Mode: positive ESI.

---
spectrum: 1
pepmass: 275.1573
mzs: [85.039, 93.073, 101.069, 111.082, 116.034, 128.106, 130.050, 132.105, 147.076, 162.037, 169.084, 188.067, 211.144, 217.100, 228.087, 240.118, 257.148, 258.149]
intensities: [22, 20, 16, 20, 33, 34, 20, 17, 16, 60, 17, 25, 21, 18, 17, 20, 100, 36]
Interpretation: Mass differences fit H2O to 257.148, H2O + NH3 to 240.118, CH2O2 + H2O to 211.144. Small ions: 85.039 C3H5N2O+. tR 117 s.

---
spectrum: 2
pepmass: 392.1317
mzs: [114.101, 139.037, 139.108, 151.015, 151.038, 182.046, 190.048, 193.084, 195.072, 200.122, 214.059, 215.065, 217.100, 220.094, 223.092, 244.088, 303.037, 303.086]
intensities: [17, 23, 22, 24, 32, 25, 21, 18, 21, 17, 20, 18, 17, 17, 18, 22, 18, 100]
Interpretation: Formula candidates: C17H23NNaO8+, score 0.09. Small ions: 114.101 C5H12N3+. tR 117 s.

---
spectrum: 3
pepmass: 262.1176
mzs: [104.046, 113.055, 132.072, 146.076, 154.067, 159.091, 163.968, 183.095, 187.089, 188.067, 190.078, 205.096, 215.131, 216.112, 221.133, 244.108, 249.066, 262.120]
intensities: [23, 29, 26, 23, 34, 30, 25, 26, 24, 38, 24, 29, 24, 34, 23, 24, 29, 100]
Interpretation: Ion formula probably C13H16N3O3+. This scan alone may not settle the call. tR 118 s.

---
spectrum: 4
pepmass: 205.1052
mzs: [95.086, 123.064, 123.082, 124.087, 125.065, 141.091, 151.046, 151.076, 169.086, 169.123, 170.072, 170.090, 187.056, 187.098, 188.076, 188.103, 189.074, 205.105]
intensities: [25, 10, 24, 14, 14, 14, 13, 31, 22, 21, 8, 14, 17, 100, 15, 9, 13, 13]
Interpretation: C9H17O5+; most likely C9H16O5 as [M+H]+. No structure assigned. This scan alone may not settle the call. tR 120 s.
Fragment ions: 205.105 precursor | 189.074 C8H13O5+ | 187.098 C9H15O4+ | 169.086 C9H13O3+ | 151.076 C9H11O2+ | 141.091 C8H13O2+ | 123.082 C8H11O+ | 123.064 C4H11O4+ | 95.086 C7H11+

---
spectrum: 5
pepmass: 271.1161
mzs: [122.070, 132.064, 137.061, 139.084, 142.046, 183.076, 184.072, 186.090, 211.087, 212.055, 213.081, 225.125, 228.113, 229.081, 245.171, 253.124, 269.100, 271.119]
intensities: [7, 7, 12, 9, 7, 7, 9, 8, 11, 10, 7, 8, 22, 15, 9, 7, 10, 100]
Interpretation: Mass differences fit HNCO to 228.113. Small ions: 132.064 C5H10NO3+. tR 120 s.

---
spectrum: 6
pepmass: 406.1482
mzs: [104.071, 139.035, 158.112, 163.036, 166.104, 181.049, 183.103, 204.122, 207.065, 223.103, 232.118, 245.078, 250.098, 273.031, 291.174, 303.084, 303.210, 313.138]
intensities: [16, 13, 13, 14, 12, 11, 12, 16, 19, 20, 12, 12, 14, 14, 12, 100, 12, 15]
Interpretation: Small ions: 104.071 C4H10NO2+. tR 120 s.

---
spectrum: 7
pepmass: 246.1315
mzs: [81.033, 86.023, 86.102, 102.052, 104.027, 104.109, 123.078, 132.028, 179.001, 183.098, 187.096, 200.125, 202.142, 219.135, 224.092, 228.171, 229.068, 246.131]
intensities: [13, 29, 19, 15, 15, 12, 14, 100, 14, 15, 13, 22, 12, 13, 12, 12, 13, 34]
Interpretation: Ion formula probably C11H20NO5+. This scan alone may not settle the call. tR 124 s.
Fragment ions: 246.131 precursor | 202.142 C10H20NO3+ | 187.096 C9H15O4+ | 132.028 C4H6NO4+ | 104.109 C5H14NO+ | 86.023 C3H4NO2+ | 81.033 C5H5O+

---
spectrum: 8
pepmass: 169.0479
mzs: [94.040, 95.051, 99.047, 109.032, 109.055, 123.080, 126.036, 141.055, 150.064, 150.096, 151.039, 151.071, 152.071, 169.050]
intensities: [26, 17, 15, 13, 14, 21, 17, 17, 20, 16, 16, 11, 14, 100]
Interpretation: Ion formula probably C8H9O4+. This scan alone may not settle the call. tR 125 s.

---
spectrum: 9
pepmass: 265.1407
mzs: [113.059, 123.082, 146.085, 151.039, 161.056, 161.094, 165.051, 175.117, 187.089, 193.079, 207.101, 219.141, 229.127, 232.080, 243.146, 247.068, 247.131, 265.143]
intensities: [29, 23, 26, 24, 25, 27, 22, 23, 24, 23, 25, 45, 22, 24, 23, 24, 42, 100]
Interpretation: Ion formula probably C15H21O4+. This scan alone may not settle the call. Much of the strong signal is not assigned to this ion. tR 125 s.

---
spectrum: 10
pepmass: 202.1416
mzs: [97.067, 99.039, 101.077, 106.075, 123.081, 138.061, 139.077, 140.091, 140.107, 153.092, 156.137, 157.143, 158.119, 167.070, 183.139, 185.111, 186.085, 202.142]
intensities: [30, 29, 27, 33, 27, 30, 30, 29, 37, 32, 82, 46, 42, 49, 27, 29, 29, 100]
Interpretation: Ion formula probably C10H20NO3+. This scan alone may not settle the call. tR 127 s.

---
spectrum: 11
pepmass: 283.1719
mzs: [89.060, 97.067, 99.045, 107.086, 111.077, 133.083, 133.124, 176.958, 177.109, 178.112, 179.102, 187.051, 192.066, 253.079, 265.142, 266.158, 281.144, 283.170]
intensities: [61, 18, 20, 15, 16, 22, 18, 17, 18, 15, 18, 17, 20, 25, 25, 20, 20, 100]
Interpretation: Small ions: 133.124 C7H17O2+, 107.086 C8H11+, 89.060 C4H9O2+. Possible markers: 89.060 (polyethylene glycol unit). tR 128 s.

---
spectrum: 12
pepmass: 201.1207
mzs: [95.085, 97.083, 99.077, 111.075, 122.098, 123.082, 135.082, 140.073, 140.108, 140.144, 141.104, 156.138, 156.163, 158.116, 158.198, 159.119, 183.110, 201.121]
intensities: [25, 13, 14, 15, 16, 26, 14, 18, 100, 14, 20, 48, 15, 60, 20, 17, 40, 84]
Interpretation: Composition C9H17N2O3+; not identified further. This scan alone may not settle the call. tR 128 s.

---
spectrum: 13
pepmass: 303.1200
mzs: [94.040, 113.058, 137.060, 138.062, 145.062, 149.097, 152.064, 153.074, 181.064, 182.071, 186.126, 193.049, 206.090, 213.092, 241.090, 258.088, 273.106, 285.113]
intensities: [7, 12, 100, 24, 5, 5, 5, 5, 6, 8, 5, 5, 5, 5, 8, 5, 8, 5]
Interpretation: Ion formula probably C17H19O5+. This scan alone may not settle the call. tR 130 s.
Fragment ions: 285.113 C17H17O4+ | 213.092 C14H13O2+ | 193.049 C10H9O4+ | 181.064 C13H9O+ | 149.097 C10H13O+ | 137.060 C8H9O2+ | 113.058 C6H9O2+

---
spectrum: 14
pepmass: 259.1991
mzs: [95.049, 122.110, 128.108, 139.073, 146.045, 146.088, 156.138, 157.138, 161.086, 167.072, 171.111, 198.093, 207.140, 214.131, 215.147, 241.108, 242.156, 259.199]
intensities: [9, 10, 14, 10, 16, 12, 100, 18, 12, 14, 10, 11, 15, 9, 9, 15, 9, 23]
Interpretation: C13H27N2O3+; most likely C13H26N2O3 as [M+H]+. No structure assigned. This scan alone may not settle the call. tR 131 s.
Fragment ions: 259.199 precursor | 171.111 C8H15N2O2+ | 156.138 C9H18NO+ | 128.108 C7H14NO+ | 95.049 C6H7O+

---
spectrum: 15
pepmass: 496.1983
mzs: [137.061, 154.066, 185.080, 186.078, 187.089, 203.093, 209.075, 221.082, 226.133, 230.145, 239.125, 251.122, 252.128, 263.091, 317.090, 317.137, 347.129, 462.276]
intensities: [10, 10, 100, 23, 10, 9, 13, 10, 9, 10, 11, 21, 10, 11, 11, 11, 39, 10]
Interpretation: Ion formula probably C20H34NO13+. This scan alone may not settle the call. tR 133 s.
Fragment ions: 317.137 C18H21O5+ | 317.090 C13H17O9+ | 263.091 C14H15O5+ | 239.125 C13H19O4+ | 221.082 C12H13O4+ | 203.093 C9H15O5+ | 186.078 C8H12NO4+ | 185.080 C9H13O4+ | 154.066 C11H8N+ | 137.061 C8H9O2+

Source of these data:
Sample origin: Homo sapiens
Mass spectrometer: maXis
Run details: material: skin swab, upper back; method: reverse phase C18, positive ESI, Maxis Impact II; clinical group: healthy; time: Week 3
Dataset: Lululemon clothes study
